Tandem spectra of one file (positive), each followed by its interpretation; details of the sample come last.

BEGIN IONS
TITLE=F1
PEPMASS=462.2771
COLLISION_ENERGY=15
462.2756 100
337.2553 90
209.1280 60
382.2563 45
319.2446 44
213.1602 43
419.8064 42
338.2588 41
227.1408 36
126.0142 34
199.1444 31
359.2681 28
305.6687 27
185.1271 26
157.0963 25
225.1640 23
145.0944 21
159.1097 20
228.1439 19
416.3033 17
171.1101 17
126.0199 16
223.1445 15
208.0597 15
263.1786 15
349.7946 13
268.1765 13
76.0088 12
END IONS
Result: Tentative formulas, best first: C25H40N3O3S+ (score 0.12, explains 82%). RT = 9.1 min

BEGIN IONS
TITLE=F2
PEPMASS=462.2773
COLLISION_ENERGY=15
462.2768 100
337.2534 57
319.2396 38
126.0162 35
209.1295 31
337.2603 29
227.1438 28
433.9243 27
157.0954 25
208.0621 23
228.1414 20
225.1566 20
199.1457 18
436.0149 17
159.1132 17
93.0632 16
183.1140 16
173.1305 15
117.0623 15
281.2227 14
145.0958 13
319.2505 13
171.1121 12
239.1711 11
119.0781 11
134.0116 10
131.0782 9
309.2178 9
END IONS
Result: Tentative formulas, best first: C25H40N3O3S+ (score 0.11, explains 82%). RT = 9.1 min

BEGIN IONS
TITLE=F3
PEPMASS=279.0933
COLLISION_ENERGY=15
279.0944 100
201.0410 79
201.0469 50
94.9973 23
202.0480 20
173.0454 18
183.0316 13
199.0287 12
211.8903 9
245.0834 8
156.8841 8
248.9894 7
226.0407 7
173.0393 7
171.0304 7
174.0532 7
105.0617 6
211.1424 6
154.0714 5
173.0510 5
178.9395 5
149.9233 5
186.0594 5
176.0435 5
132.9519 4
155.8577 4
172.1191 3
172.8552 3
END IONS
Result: Composition C18H16OP+; not identified further. RT = 9.1 min

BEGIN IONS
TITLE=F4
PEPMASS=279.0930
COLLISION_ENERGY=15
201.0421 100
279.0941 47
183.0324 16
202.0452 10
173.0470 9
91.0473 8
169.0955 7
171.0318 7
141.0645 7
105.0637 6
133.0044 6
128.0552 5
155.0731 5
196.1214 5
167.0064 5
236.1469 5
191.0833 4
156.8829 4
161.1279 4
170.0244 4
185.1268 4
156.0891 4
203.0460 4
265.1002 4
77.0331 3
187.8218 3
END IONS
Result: Composition C18H16OP+; not identified further. Some main peaks are unassigned, so the spectrum may be mixed. RT = 9.1 min

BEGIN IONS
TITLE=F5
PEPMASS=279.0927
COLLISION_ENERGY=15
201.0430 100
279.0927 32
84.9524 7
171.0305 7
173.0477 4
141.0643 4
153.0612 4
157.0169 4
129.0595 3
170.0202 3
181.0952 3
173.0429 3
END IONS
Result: Tentatively Triphenylphosphine oxide, O=P(c1ccccc1)(c1ccccc1)c1ccccc1 (C18H15OP, [M+H]+). Some main peaks are unassigned, so the spectrum may be mixed. RT = 9.1 min

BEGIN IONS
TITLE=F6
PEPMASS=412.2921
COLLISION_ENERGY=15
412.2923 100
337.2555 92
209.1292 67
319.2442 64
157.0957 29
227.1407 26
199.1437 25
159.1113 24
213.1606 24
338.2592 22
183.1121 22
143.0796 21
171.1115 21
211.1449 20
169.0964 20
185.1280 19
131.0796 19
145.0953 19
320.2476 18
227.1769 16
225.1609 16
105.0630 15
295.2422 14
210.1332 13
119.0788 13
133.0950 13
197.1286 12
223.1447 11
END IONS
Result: Unassigned. RT = 9.1 min

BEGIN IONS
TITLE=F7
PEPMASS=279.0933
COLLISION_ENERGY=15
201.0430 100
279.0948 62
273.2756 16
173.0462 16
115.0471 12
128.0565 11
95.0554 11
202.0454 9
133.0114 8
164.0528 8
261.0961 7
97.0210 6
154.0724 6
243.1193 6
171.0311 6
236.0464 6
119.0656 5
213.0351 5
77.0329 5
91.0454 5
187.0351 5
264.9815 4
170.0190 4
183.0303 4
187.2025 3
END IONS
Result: Composition C18H16OP+; not identified further. Some main peaks are unassigned, so the spectrum may be mixed. RT = 9.1 min

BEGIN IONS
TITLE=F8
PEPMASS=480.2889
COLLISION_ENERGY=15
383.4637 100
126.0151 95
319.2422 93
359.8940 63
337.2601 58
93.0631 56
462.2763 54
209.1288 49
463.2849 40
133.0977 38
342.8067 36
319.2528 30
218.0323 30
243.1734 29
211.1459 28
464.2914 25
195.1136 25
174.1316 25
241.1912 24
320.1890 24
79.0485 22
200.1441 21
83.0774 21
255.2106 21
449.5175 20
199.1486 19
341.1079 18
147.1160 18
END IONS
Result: Mass differences fit H2O to 462.2763. RT = 9.1 min

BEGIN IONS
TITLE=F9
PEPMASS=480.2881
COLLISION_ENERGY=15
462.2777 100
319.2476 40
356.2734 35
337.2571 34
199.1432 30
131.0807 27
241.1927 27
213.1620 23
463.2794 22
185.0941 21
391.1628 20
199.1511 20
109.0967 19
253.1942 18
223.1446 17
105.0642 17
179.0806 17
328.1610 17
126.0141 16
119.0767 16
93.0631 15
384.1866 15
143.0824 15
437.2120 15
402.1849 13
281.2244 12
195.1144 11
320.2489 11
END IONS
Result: Tentative formulas, best first: C25H42N3O4S+ (score 0.36, explains 87%). Mass differences fit H2O to 462.2777. RT = 9.1 min

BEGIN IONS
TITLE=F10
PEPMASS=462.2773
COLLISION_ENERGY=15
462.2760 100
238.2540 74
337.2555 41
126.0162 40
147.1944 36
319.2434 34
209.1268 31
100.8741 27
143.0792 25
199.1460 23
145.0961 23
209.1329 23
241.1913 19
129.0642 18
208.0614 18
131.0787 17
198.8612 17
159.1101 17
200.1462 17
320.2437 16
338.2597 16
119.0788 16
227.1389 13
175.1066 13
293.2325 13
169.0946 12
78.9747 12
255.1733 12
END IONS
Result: Tentative formulas, best first: C25H40N3O3S+ (score 0.11, explains 77%). RT = 9.1 min

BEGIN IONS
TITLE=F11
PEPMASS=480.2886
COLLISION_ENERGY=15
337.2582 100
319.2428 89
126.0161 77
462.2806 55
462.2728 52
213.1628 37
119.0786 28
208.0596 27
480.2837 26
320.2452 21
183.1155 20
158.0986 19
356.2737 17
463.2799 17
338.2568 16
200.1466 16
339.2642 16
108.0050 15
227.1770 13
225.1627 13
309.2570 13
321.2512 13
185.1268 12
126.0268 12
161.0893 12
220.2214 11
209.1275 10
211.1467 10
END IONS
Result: Mass differences fit H2O to 462.2806. RT = 9.1 min

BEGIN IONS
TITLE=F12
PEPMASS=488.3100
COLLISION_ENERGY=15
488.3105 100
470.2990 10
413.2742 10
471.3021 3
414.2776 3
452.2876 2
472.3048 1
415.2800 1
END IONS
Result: Tentative formulas, best first: C27H42N3O5+ (score 0.52, explains 93%). The first would be C27H41N3O5 as [M+H]+. If C27H42N3O5+: assigned ions: 470.2990 C27H40N3O4+, 452.2876 C27H38N3O3+, 413.2742 C25H37N2O3+. Mass differences fit H2O to 470.2990, 2 H2O to 452.2876, C2H5NO2 to 413.2742. RT = 9.2 min

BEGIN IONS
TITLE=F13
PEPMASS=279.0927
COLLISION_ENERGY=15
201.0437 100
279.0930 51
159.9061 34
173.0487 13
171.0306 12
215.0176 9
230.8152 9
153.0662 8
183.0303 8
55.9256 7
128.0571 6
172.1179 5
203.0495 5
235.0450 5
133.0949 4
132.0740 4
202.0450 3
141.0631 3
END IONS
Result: Tentatively Triphenylphosphine oxide, O=P(c1ccccc1)(c1ccccc1)c1ccccc1 (C18H15OP, [M+H]+). Likely class: Benzene and substituted derivatives. RT = 9.1 min.
Chance of each structure for C18H15OP [M+H]+: Triphenylphosphine oxide, O=P(c1ccccc1)(c1ccccc1)c1ccccc1: 0.62 | none of these: 0.38
Annotated peaks: 201.0437 = C12H10OP+ | 279.0930 = C18H16OP+ (precursor)

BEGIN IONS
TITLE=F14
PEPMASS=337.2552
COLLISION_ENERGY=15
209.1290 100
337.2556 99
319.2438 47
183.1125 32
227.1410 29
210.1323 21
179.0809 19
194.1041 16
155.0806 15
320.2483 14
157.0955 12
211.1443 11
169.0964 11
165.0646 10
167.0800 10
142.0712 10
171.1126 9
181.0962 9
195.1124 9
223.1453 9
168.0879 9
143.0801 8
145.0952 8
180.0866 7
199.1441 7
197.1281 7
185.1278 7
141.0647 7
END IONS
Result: Mass differences fit H2O to 319.2438. RT = 9.2 min

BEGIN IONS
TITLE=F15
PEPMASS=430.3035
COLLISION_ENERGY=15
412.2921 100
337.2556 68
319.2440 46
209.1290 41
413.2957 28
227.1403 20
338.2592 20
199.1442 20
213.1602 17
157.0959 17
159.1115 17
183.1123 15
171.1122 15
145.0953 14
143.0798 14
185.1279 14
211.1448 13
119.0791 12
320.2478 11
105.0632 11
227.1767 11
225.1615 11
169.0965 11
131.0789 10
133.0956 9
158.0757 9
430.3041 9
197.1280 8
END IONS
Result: Tentative formulas, best first: C23H41N3NaO3+ (score 0.15, explains 96%). Mass differences fit H2O to 412.2921. RT = 9.2 min

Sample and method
Mass spectrometer: Waters SYNAPT G2-S
